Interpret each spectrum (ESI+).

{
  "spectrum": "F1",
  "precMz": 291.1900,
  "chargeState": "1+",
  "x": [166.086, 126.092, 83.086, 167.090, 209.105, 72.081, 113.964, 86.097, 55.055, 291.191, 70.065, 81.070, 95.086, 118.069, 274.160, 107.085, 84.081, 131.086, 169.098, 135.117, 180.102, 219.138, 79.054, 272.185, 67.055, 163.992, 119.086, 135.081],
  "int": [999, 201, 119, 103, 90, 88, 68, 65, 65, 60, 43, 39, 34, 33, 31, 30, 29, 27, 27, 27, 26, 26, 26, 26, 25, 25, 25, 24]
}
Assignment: Fragments with one fitting formula: 86.097 C5H12N+, 83.086 C6H11+, 72.081 C4H10N+, 55.055 C4H7+. Formula candidates: C13H27N2O5+ (61% of fragment height). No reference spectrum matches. RT 2.6 min.

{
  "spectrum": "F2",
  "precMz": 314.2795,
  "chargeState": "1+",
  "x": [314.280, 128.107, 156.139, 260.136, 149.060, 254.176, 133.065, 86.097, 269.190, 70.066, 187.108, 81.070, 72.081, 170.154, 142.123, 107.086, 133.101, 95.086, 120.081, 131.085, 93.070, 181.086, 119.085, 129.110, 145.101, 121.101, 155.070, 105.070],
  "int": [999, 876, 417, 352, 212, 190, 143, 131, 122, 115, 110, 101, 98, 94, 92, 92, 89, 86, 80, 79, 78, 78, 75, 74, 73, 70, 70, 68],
  "ann": ["C17H36N3O2+ (precursor)", "C7H14NO+", "C9H18NO+", "", "C9H9O2+", "", "C9H9O+", "C5H12N+", "", "C4H8N+", "", "C6H9+", "C4H10N+", "C10H20NO+", "C8H16NO+", "C8H11+", "C10H13+", "C7H11+", "C8H10N+", "C10H11+", "C7H9+", "", "C9H11+", "", "C11H13+", "C9H13+", "", "C8H9+"]
}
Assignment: Ion C17H36N3O2+, likely [M+H]+ of C17H35N3O2; structure open. A better scan would help confirm this. (p = 0.85). RT 2.6 min.

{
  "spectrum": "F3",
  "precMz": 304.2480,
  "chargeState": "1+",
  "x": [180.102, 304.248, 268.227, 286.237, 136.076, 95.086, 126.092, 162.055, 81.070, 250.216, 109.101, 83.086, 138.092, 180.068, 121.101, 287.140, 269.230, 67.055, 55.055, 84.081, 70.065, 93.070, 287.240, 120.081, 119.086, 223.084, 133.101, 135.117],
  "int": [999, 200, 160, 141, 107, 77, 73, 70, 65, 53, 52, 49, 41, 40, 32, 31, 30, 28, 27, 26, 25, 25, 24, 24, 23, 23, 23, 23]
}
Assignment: Ion C16H34NO4+, likely [M+H]+ of C16H33NO4; structure open. Much of the strong signal is not assigned to this ion. RT 2.6 min.

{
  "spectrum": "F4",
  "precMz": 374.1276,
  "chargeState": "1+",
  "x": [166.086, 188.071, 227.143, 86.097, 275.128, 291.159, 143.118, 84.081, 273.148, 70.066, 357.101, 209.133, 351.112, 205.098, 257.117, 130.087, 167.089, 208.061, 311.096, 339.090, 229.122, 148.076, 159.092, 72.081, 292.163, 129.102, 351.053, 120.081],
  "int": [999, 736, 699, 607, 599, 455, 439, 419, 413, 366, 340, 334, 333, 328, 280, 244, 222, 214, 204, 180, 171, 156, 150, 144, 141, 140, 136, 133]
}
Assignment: Mass differences fit NH3 to 357.101, H2O + NH3 to 339.090. Formula candidates: C16H22ClFN3O4+ (95% of fragment height). Under C16H22ClFN3O4+: main product ions: 357.101 C16H19ClFN2O4+, 339.090 C16H17ClFN2O3+, 311.096 C15H17ClFN2O2+, 209.133 C13H18FO+, 208.061 C10H10NO4+, 166.086 C9H12NO2+, 148.076 C9H10NO+, 143.118 C7H15N2O+, 130.087 C6H12NO2+, 129.102 C6H13N2O+, 86.097 C5H12N+, 84.081 C5H10N+, 72.081 C4H10N+, 70.066 C4H8N+. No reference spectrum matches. RT 2.6 min.

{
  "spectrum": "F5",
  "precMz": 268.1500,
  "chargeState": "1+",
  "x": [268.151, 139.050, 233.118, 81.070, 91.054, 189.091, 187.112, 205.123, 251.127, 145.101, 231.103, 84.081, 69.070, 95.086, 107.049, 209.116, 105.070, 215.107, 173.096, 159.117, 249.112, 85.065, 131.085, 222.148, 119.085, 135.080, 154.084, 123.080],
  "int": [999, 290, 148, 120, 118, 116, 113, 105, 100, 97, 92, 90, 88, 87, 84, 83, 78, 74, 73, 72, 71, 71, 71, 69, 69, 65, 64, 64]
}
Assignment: Fragments with one fitting formula: 95.086 C7H11+, 81.070 C6H9+, 69.070 C5H9+. No formula scored well. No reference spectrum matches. RT 2.6 min.

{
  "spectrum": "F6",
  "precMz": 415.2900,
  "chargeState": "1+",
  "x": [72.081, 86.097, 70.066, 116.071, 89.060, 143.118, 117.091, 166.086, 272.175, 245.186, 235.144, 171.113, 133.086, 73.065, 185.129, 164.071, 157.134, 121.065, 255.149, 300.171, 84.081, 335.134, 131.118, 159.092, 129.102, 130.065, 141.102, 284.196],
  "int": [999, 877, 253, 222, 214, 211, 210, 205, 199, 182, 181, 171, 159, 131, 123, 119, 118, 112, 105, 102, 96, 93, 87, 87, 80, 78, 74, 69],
  "ann": ["C4H10N+", "C5H12N+", "C4H8N+", "C5H10NO2+", "", "C7H15N2O+", "C6H13O2+", "C9H12NO2+", "", "C12H25N2O3+", "", "C8H15N2O2+", "", "C4H9O+", "C9H17N2O2+", "C9H10NO2+", "C8H17N2O+", "C8H9O+", "", "", "C5H10N+", "", "C6H15N2O+", "C10H11N2+", "C6H13N2O+", "C9H8N+", "C7H13N2O+", "C14H26N3O3+"]
}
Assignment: Ion C20H39N4O5+, likely [M+H]+ of C20H38N4O5; structure open. Class: Polypeptides. (p = 0.89). RT 2.6 min.

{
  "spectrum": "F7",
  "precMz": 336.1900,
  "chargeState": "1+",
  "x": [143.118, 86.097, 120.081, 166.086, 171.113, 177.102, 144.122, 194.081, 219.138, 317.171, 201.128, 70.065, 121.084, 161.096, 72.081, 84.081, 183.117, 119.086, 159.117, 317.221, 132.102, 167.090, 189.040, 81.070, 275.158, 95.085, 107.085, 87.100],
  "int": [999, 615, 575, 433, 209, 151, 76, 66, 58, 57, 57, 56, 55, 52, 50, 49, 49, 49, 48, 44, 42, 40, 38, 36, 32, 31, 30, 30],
  "ann": ["C7H15N2O+", "C5H12N+", "C8H10N+", "C9H12NO2+", "C8H15N2O2+", "C10H13N2O+", "", "C10H12NO3+", "C14H19O2+", "", "C14H17O+", "C4H8N+", "", "C11H13O+", "C4H10N+", "C5H10N+", "C14H15+", "C9H11+", "C12H15+", "", "C6H14NO2+", "", "", "", "", "", "", ""]
}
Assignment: [M+H]+ of C17H25N3O4; a weak lead is Gly-Leu-Phe, CC(C)CC(NC(=O)CN)C(=O)NC(Cc1ccccc1)C(=O)O or something close to it. (p = 0.51). RT 2.5 min.
Ranked candidates for C17H25N3O4 [M+H]+: Gly-Leu-Phe, CC(C)CC(NC(=O)CN)C(=O)NC(Cc1ccccc1)C(=O)O 0.29 | Gly-Phe-Leu, CC(C)CC(NC(=O)C(Cc1ccccc1)NC(=O)CN)C(=O)O 0.05 | Gly-Phe-Ile, CCC(C)C(NC(=O)C(Cc1ccccc1)NC(=O)CN)C(=O)O 0.05 | Gly-Ile-Phe, CCC(C)C(NC(=O)CN)C(=O)NC(Cc1ccccc1)C(=O)O 0.05 | not listed 0.56

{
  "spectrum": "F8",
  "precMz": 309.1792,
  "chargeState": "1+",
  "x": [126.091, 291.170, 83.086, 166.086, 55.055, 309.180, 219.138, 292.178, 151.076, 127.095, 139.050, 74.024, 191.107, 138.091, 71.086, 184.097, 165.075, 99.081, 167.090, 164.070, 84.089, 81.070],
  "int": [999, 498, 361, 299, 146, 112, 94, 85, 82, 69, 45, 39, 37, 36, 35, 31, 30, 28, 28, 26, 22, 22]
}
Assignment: Mass differences fit H2O to 291.170. Formula candidates: C16H25N2O4+ (88% of fragment height). If right, neutral C16H24N2O4, [M+H]+. Under C16H25N2O4+: fragment formulas: 291.170 C16H23N2O3+, 219.138 C14H19O2+, 166.086 C9H12NO2+, 151.076 C9H11O2+, 139.050 C6H7N2O2+, 126.091 C7H12NO+, 83.086 C6H11+, 55.055 C4H7+. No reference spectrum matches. RT 2.6 min.

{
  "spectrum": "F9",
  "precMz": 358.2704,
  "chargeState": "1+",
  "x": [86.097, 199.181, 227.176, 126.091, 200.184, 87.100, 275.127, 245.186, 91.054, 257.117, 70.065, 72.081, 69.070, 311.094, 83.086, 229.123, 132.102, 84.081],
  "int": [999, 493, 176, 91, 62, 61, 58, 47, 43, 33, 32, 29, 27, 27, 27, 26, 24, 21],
  "ann": ["C5H12N+", "C11H23N2O+", "C12H23N2O2+", "C7H12NO+", "", "", "", "C12H25N2O3+", "C7H7+", "", "", "", "", "", "", "", "", ""]
}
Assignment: Ion C18H36N3O4+, likely [M+H]+ of C18H35N3O4; structure open. (p = 0.96). RT 2.6 min.
Ranked candidates for C18H35N3O4 [M+H]+: Leu-leu-leu, CC(C)CC(N)C(=O)NC(CC(C)C)C(=O)NC(CC(C)C)C(=O)O 0.15 | Ile-Ile-Ile, CCC(C)C(N)C(=O)NC(C(=O)NC(C(=O)O)C(C)CC)C(C)CC 0.04 | not listed 0.81

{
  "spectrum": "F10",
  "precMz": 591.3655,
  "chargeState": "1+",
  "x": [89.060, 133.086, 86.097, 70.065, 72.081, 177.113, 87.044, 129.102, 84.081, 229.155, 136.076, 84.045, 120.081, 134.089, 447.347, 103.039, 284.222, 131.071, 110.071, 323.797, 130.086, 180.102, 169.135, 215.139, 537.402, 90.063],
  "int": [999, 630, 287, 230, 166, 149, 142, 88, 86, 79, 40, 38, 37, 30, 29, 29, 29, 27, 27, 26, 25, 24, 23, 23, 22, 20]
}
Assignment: Fragments with one fitting formula: 89.060 C4H9O2+, 87.044 C4H7O2+, 86.097 C5H12N+, 84.081 C5H10N+, 72.081 C4H10N+, 70.065 C4H8N+. Often a marker: 89.060 (polyethylene glycol unit), 86.097 (leucine or isoleucine immonium), 70.065 (proline immonium); isomers are possible. Formula candidates: C32H51N2O8+ (92% of fragment height). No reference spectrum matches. RT 2.5 min.

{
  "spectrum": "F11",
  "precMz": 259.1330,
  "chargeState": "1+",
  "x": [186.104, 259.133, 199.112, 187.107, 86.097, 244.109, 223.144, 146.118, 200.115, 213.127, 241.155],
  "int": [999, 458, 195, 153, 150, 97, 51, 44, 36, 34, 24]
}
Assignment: Mass differences fit C2H4O2 to 199.112. Fragments with one fitting formula: 86.097 C5H12N+. Often a marker: 86.097 (leucine or isoleucine immonium); isomers are possible. No formula scored well. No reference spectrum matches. RT 2.6 min.

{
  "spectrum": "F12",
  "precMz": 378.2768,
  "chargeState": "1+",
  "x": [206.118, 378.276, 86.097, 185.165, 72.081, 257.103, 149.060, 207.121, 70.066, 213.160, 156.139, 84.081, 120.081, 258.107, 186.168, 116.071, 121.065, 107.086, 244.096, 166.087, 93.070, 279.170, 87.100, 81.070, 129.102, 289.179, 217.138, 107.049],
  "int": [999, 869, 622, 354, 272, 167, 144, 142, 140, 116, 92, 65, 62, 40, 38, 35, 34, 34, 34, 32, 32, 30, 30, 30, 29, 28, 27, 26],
  "ann": ["C12H16NO2+", "C21H36N3O3+ (precursor)", "C5H12N+", "C10H21N2O+", "C4H10N+", "", "C9H9O2+", "", "C4H8N+", "C11H21N2O2+", "C9H18NO+", "C5H10N+", "C8H10N+", "", "", "", "", "", "", "", "", "", "", "", "", "", "", ""]
}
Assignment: Tentative composition C21H36N3O3+. A better scan would help confirm this. (p = 0.69). RT 2.5 min.

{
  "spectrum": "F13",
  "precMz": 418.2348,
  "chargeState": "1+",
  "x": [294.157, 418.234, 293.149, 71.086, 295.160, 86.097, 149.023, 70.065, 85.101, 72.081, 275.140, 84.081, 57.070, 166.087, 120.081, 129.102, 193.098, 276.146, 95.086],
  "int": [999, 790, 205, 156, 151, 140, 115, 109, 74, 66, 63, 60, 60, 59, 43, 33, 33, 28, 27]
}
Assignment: Fragments with one fitting formula: 86.097 C5H12N+, 85.101 C6H13+, 84.081 C5H10N+, 72.081 C4H10N+, 71.086 C5H11+, 70.065 C4H8N+, 57.070 C4H9+. Formula candidates: C22H32N3O5+ (93% of fragment height). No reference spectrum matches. RT 2.6 min.

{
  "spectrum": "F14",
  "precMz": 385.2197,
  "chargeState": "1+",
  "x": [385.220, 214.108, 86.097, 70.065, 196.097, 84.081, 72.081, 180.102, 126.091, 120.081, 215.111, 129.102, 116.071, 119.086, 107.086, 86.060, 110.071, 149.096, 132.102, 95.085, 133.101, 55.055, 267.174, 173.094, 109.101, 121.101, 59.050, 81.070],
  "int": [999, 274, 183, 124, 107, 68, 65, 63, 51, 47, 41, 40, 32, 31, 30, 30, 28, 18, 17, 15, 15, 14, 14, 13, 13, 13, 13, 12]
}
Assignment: Fragments with one fitting formula: 133.101 C10H13+, 132.102 C6H14NO2+, 120.081 C8H10N+, 119.086 C9H11+, 116.071 C5H10NO2+, 110.071 C5H8N3+, 107.086 C8H11+, 95.085 C7H11+, 86.097 C5H12N+, 86.060 C4H8NO+, 84.081 C5H10N+, 72.081 C4H10N+, 70.065 C4H8N+, 55.055 C4H7+. Often a marker: 120.081 (phenylalanine immonium), 86.097 (leucine or isoleucine immonium), 84.081 (lysine or pipecolate immonium); isomers are possible. Formula candidates: C16H29N6O5+ (100% of fragment height). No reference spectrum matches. RT 2.6 min.

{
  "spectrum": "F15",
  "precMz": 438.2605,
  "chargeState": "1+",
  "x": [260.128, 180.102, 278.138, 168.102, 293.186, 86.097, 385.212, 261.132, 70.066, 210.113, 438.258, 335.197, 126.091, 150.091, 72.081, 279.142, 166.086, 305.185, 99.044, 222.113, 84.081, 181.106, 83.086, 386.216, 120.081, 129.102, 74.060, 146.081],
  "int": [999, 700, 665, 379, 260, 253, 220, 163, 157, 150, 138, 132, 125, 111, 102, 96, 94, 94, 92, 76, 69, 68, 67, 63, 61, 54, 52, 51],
  "ann": ["C15H18NO3+", "C10H14NO2+", "C15H20NO4+", "C9H14NO2+", "C16H25N2O3+", "C5H12N+", "C22H29N2O4+ (2 H2O + NH3 lost)", "", "C4H8N+", "C11H16NO3+", "C22H36N3O6+ (precursor)", "C18H27N2O4+", "C7H12NO+", "C9H12NO+", "C4H10N+", "", "C9H12NO2+", "C17H25N2O3+", "C5H7O2+", "C12H16NO3+", "C5H10N+", "", "C6H11+", "", "C8H10N+", "C6H13N2O+", "C3H8NO+", "C6H12NO3+"]
}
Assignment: Tentative composition C22H36N3O6+. (p = 0.70). RT 2.6 min.

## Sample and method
Organism: Rattus norvegicus
Mass spectrometer: Q Exactive
Study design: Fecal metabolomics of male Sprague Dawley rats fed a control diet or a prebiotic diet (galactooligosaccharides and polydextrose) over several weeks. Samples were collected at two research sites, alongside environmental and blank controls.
Material: feces
Title: ONR RatStudy
Tags: Sleep Deprivation
MassIVE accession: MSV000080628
